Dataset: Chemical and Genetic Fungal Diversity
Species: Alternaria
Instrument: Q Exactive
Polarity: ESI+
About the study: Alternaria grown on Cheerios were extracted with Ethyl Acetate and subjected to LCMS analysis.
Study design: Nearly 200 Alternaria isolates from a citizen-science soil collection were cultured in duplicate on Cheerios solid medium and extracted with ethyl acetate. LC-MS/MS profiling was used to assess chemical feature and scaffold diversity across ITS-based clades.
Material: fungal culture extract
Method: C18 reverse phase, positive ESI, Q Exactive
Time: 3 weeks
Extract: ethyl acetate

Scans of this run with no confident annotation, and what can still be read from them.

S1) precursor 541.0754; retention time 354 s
{"ms2": {"442.0668": 2.7, "443.0741": [3.3, "C25H15O8+"], "452.0511": 1.8, "456.0450": 1.6, "463.0440": 1.5, "470.0617": [6.2, "C26H14O9+•"], "471.0690": [9.1, "C26H15O9+"], "481.0528": 2.5, "484.0410": 8.3, "485.0914": 4.1, "495.0699": 1.3, "498.0566": [25.8, "C27H14O10+•"], "499.0641": [61.1, "C27H15O10+"], "500.0677": 9.5, "513.0798": [22.8, "C28H17O10+"], "514.0838": 3.8, "526.0515": 5.3, "541.0751": [100.0, "C29H17O11+ precursor"]}}
-> Likely formula C29H16O11 ([M+H]+, ion C29H17O11+).

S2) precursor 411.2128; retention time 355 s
{"ms2": {"67.0542": [4.1, "C5H7+"], "81.0697": 2.9, "85.0645": [5.8, "C5H9O+"], "95.0852": 2.4, "109.1009": [12.4, "C8H13+"], "113.0594": 2.6, "182.1170": 7.4, "205.0465": [85.8, "C9H10NaO4+"], "206.0499": 5.0, "214.1067": 12.8, "229.1556": [31.5, "C14H22NaO+"], "230.1588": 2.8, "251.1786": [3.9, "C19H23+"], "269.1892": [9.1, "C19H25O+"], "275.0904": 2.5, "323.1973": [3.4, "C20H28NaO2+"], "394.2736": 3.6, "411.2133": [100.0, "C23H32NaO5+ precursor"]}}
-> Likely formula C23H32O5 ([M+Na]+, ion C23H32NaO5+).

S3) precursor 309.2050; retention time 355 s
{"ms2": {"71.0854": [68.2, "C5H11+"], "81.0697": [34.7, "C6H9+"], "93.0697": [17.2, "C7H9+"], "95.0490": [22.3, "C6H7O+"], "95.0853": [25.4, "C7H11+"], "99.0802": [100.0, "C6H11O+"], "107.0853": [17.9, "C8H11+"], "123.0802": [20.0, "C8H11O+"], "151.1114": [35.6, "C10H15O+"], "175.1113": [36.8, "C12H15O+"], "179.1062": [27.2, "C11H15O2+"], "193.1218": [67.0, "C12H17O2+"], "212.9717": 18.4, "226.9503": 17.6, "230.9819": 25.8, "245.1891": [23.3, "C17H25O+"], "291.1955": [46.4, "C18H27O3+"], "292.2623": 17.1}}
-> A weak lead: FA 18:4;O2, C18H28O4, [M+H]+.

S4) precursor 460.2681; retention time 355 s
{"ms2": {"69.0334": [4.1, "C4H5O+"], "81.0697": 2.5, "85.0644": 2.6, "107.0852": [5.1, "C8H11+"], "119.0852": [100.0, "C9H11+"], "120.0885": 5.3, "129.0543": 2.9, "135.0801": [26.0, "C9H11O+"], "147.0648": 2.0, "281.1364": 2.5, "325.0673": 2.8, "415.2097": [4.5, "C24H31O6+"], "425.2651": 3.0, "443.2752": 2.6}}
-> Tentative composition C26H38NO6+. A better scan would help confirm this.

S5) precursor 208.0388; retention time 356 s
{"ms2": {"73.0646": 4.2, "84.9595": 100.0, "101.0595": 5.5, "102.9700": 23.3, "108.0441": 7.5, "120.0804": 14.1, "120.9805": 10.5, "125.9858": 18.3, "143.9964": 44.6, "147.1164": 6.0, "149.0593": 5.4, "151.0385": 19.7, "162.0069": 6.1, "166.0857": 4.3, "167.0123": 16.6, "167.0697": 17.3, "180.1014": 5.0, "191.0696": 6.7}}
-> Probably not a sample metabolite as such: calcium adduct ion, CaC7H10N3O2+.

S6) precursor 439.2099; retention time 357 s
{"ms2": {"69.0698": [33.3, "C5H9+"], "93.0696": [5.7, "C7H9+"], "107.0488": [15.1, "C7H7O+"], "109.1009": [8.8, "C8H13+"], "121.0644": [7.5, "C8H9O+"], "121.1009": [6.7, "C9H13+"], "163.1112": [12.2, "C11H15O+"], "173.0592": [7.3, "C11H9O2+"], "174.0670": [14.6, "C11H10O2+•"], "191.1062": [6.1, "C12H15O2+"], "203.1060": [4.8, "C13H15O2+"], "225.1266": [4.9, "C16H17O+"], "283.1684": [7.8, "C19H23O2+"], "284.1759": [7.2, "C19H24O2+•"], "367.2255": [12.9, "C24H31O3+"], "381.2411": 8.3, "421.2725": 5.0, "439.2100": [100.0, "C26H31O6+ precursor"]}}
-> Likely formula C26H30O6 ([M+H]+, ion C26H31O6+).
Ranked candidates for C26H30O6 [M+H]+: 10% CCC(C)C=CC=CC=CC(=O)C=C(O)C1=C2CC3=C(COC(C)C3)C(=O)C2(C)OC1=O (in silico); 90% not listed

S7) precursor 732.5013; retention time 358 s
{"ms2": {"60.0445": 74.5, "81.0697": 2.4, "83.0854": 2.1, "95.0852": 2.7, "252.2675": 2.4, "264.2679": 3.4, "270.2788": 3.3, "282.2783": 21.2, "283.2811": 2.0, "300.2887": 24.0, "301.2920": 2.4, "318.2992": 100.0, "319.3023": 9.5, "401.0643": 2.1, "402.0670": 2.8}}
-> Ranked ion formulas (unconfirmed): C42H70NO9+ 0.63. The first would be C42H69NO9 as [M+H]+. Under C42H70NO9+: fragments: 318.2992 C18H40NO3+, 300.2887 C18H38NO2+, 282.2783 C18H36NO+, 60.0445 C2H6NO+. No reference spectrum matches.

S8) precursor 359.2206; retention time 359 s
{"ms2": {"60.0445": 100.0, "67.0542": [20.6, "C5H7+"], "69.0698": [16.7, "C5H9+"], "81.0697": [26.6, "C6H9+"], "95.0853": [20.3, "C7H11+"], "102.0547": 30.2, "109.0645": [21.1, "C7H9O+"], "109.1009": [67.1, "C8H13+"], "119.0852": [19.9, "C9H11+"], "145.1008": [36.5, "C11H13+"], "147.1164": [27.6, "C11H15+"], "177.0881": 16.8, "187.1477": [36.1, "C14H19+"], "188.1553": [24.6, "C14H20+•"], "262.2519": 16.2, "272.0796": 24.5, "309.1843": [26.1, "C21H25O2+"], "359.2248": [43.8, "C22H31O4+ precursor"]}}
-> Ion formula C22H31O4+; adduct and structure open.
